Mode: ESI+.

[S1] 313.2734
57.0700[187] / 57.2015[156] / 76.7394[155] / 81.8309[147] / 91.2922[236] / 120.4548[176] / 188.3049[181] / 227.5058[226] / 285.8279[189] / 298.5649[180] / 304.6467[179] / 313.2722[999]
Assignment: The ion is C19H37O3+. May be an in-source fragment. Much of the strong signal is not assigned to this ion.

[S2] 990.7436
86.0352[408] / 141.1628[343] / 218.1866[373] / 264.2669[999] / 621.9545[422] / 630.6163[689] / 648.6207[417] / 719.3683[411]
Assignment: [M+H-H2O]+ of C54H105NO15; a weak lead is CCCCCCCCCCCCCCCCCCCC(O)C(=O)NC(COC1OC(CO)C(O)C(O)C1OC1OC(CO)C(O)C(O)C1O)C(O)C(O)CCCCCCCCCCCCCCCCC or something close to it.

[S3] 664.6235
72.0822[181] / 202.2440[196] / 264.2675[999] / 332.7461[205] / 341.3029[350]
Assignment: Assigned ions: 341.3029 C21H41O3+, 264.2675 C18H34N+. Probably Cer 42:2;O3, C42H81NO4, as [M+H]+.

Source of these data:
Species: Homo sapiens
Mass spectrometer: Thermo Q Exactive Orbitrap
Preparation in this study: Monophasic extraction of cell plates with butanol-methanol 1:1; reversed-phase Acquity CSH C18 (100 x 2.1 mm, 1.7 um) on Q Exactive Orbitrap, positive mode.
Material: prostate cancer cells
Extract: butanol-methanol 1:1
Strain: CWR22res
Genotype: THEM6 overexpression
Sample: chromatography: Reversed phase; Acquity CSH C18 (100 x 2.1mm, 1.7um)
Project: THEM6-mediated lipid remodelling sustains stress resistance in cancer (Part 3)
